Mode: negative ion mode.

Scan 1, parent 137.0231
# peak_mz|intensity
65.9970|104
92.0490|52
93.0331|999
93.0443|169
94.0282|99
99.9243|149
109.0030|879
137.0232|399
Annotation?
Ion C7H5O3-, likely [M-H]- of C7H6O3; structure open. The spectrum may be mixed. Retention time: 12.8 min. Collision energy 30.

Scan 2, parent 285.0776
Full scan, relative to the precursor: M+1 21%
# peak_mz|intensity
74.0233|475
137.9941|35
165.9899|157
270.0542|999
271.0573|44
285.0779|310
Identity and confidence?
By mass alone: 74.0233 C2H4NO2-. Commonly read as 74.0233 (glycinate), though other structures fit. Retention time: 12.8 min. Collision energy 30.

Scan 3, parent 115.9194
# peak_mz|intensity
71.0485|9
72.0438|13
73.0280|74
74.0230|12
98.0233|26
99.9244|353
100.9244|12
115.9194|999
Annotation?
Reads as inorganic or metal-containing ion. (p = 0.80). Retention time: 12.8 min. Collision energy 30.

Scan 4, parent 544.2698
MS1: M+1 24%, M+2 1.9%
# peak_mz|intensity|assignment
61.9869|38|
78.9576|58|O3P-
152.9948|999|C3H6O5P-
171.0057|61|
Best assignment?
Tentatively the lipid LPS 20:4 (C26H44NO9P, [M-H]-). (p = 0.54). Retention time: 12.8 min. Collision energy 30.

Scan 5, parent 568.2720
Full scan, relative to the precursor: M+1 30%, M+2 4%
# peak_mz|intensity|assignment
78.9574|70|O3P-
152.9948|999|C3H6O5P-
171.0057|58|
281.2494|41|
282.2529|59|
283.2651|389|
284.2678|28|
391.2352|43|C23H36O3P-
508.3387|26|
Identity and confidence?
Tentatively the lipid LPS 22:6 (C28H44NO9P, [M-H]-). (p = 0.51). Retention time: 12.8 min. Collision energy 30.

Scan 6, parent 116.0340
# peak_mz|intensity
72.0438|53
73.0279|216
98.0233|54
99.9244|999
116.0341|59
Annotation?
Composition C4H6NO3-; not identified further. A better scan would help confirm this. The spectrum may be mixed. Retention time: 12.8 min. Collision energy 30.

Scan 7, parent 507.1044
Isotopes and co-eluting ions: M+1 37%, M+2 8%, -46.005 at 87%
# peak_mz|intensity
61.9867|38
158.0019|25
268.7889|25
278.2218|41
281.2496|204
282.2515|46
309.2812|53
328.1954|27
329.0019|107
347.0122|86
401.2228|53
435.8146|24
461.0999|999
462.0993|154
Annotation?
Precursor loses CH2O2 to 461.0999. Formula candidates: C25H19N2O10- 0.22; C22H23N2O10S- 0.22. Retention time: 12.8 min. Collision energy 30.

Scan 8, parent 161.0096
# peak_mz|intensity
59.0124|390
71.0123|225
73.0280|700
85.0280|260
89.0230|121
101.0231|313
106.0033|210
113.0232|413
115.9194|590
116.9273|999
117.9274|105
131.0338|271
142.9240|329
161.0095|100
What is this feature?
By mass alone: 89.0230 C3H5O3-, 73.0280 C3H5O2-, 71.0123 C3H3O2-, 59.0124 C2H3O2-. The spectrum may be mixed. Retention time: 12.8 min. Collision energy 30.

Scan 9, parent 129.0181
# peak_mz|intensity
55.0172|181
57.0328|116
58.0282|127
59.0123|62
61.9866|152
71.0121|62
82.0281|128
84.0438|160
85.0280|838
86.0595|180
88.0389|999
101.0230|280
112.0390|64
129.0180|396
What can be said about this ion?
Precursor loses CO2 to 85.0280. By mass alone: 71.0121 C3H3O2-, 59.0123 C2H3O2-, 57.0328 C3H5O-, 55.0172 C3H3O-. The spectrum may be mixed. Retention time: 12.8 min. Collision energy 30.

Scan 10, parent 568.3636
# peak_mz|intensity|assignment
78.9574|65|O3P-
152.9948|999|C3H6O5P-
171.0055|57|
281.2493|55|
282.2527|98|
283.2651|350|
284.2687|33|
391.2353|42|
508.3421|27|
Best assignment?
Likely the lipid LPC 18:0 (C26H54NO7P, [M+HCOO]-). A better scan would help confirm this. (p = 0.89) The spectrum may be mixed. Retention time: 12.9 min. Collision energy 30.

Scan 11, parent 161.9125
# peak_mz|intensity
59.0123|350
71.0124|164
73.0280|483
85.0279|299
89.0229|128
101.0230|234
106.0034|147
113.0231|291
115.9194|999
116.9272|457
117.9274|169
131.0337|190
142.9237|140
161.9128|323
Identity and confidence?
No annotation. The spectrum may be mixed. Retention time: 12.9 min. Collision energy 30.

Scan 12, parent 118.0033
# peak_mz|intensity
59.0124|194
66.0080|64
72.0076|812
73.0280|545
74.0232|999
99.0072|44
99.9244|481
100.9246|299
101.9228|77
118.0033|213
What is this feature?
No annotation. The spectrum may be mixed. Retention time: 12.9 min. Collision energy 30.

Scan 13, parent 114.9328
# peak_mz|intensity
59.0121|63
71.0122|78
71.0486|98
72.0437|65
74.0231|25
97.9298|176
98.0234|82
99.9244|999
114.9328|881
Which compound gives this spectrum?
Not annotated. Retention time: 12.9 min. Collision energy 30.

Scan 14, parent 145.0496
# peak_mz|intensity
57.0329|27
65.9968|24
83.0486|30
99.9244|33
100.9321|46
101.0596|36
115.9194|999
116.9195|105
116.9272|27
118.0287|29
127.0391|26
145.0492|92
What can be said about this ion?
Tentative composition C6H9O4-. Much of the strong signal is not assigned to this ion. The spectrum may be mixed. Retention time: 12.9 min. Collision energy 30.

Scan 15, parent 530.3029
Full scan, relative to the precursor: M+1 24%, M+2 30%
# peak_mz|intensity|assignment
152.9947|63|
224.0694|82|
242.0803|23|
255.2334|999|C16H31O2-
256.2368|80|
301.2175|58|
480.3113|120|
Identity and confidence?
Likely the lipid LPC 16:0 (C24H50NO7P, [M+Cl]-). (p = 0.83). Retention time: 12.9 min. Collision energy 30.

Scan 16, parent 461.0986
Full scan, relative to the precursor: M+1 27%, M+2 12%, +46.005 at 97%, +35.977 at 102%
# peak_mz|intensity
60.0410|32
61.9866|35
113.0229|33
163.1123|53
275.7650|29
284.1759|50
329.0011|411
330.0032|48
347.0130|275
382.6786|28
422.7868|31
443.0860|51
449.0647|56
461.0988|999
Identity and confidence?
Precursor loses H2O to 443.0860. Formula candidates: C24H17N2O8- 0.25. Retention time: 12.9 min. Collision energy 30.

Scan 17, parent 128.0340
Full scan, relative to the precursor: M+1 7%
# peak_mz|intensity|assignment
82.0283|19|C4H4NO-
84.0440|17|C4H6NO-
85.0281|43|C4H5O2-
101.0230|16|C4H5O3-
128.0341|999|C5H6NO3- (precursor)
What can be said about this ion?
Composition C5H6NO3-; not identified further. A better scan would help confirm this. (p = 0.90). Retention time: 12.9 min. Collision energy 30.

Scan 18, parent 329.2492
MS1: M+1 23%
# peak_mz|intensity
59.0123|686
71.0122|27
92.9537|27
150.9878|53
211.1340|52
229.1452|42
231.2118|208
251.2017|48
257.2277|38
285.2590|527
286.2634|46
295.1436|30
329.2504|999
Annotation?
Precursor loses CO2 to 285.2590. Formula candidates: C22H33O2- 0.80. The first would be C22H34O2 as [M-H]-. Under C22H33O2-: fragment formulas: 285.2590 C21H33-, 257.2277 C19H29-, 251.2017 C16H27O2-, 231.2118 C17H27-, 59.0123 C2H3O2-. Retention time: 12.9 min. Collision energy 30.

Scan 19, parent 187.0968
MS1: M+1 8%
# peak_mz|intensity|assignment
59.0122|72|C2H3O2-
59.0428|28|
93.0328|29|
116.0489|69|
125.0960|999|C8H13O-
126.0996|58|
142.0855|46|
144.0441|70|
187.0966|777|C9H15O4- (precursor)
Identity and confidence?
Tentatively Azelaic acid, O=C(O)CCCCCCCC(=O)O (C9H16O4, [M-H]-). Likely class: Fatty Acyls. (p = 0.53). Retention time: 12.9 min. Collision energy 30.
Ranked candidates for C9H16O4 [M-H]-: Azelaic acid, O=C(O)CCCCCCCC(=O)O 0.53 | 3-ethylheptanedioic acid, CCC(CCCC(=O)O)CC(=O)O 0.06 | 3,4-dimethylheptanedioic acid, CC(CCC(=O)O)C(C)CC(=O)O 0.05 | none of these 0.36

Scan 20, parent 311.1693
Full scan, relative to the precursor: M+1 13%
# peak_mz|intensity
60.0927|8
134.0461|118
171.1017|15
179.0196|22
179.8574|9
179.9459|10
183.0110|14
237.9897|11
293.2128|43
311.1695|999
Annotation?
Composition C17H27O3S-; not identified further. A better scan would help confirm this. Retention time: 12.9 min. Collision energy 30.

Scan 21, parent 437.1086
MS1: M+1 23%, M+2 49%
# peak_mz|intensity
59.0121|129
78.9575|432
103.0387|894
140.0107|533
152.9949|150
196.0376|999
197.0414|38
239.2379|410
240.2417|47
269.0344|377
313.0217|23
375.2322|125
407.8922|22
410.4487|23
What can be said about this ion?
By mass alone: 103.0387 C4H7O3-, 59.0121 C2H3O2-. Formula candidates: C17H26ClN2O7S- 0.09. Retention time: 12.9 min. Collision energy 30.

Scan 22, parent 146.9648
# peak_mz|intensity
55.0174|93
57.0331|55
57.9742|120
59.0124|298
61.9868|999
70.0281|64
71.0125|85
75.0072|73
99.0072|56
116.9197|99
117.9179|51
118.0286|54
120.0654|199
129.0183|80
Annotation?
Unassigned. The spectrum may be mixed. Retention time: 12.9 min. Collision energy 30.

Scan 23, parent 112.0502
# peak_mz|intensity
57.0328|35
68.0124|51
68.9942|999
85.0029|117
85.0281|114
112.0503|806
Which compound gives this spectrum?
Tentative composition C4H6N3O-. The spectrum may be mixed. Retention time: 12.9 min. Collision energy 30.

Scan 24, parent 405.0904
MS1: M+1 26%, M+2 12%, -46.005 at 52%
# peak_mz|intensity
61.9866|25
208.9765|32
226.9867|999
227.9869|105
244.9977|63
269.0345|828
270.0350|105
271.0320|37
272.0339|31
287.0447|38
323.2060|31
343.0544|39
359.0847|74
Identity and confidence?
Formula candidates: C19H15F2N2O6- 0.17. Retention time: 12.9 min. Collision energy 30.

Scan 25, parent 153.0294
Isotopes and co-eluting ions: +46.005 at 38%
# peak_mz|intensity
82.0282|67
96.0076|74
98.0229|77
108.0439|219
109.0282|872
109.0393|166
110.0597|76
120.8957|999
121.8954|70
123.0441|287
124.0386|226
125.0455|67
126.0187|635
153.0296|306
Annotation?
Tentative composition C6H5N2O3-. Another ion of the same compound would help confirm this. Retention time: 12.9 min. Collision energy 30.

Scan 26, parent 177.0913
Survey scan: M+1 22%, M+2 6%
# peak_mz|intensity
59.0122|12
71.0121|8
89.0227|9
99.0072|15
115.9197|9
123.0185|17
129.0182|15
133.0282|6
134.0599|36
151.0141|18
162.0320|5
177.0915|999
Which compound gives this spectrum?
Tentative composition C11H13O2-. Retention time: 12.9 min. Collision energy 30.

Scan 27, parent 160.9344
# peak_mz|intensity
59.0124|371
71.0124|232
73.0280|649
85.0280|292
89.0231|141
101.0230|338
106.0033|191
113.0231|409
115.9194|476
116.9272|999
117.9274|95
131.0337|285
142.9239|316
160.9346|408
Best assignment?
Reads as inorganic or metal-containing ion. A better scan would help confirm this. (p = 0.74) The spectrum may be mixed. Retention time: 12.9 min. Collision energy 30.

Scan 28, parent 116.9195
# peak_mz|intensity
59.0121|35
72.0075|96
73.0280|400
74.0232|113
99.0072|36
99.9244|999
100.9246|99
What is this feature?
Unassigned. The spectrum may be mixed. Retention time: 12.9 min. Collision energy 30.

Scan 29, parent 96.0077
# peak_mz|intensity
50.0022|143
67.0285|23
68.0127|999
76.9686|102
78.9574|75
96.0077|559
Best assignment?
Precursor loses CO to 68.0127, CH2O2 to 50.0022. By mass alone: 68.0127 C3H2NO-. Retention time: 12.9 min. Collision energy 30.

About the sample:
Source: Mus musculus
Instrument: Thermo Q Exactive Orbitrap
Treatment: unilateral ischemia-reperfusion (UIR)
Time: day 21 after surgery
Strain: C57BL/6
Method: negative mode
Material: kidney
Sample: surgery: UIR
Title: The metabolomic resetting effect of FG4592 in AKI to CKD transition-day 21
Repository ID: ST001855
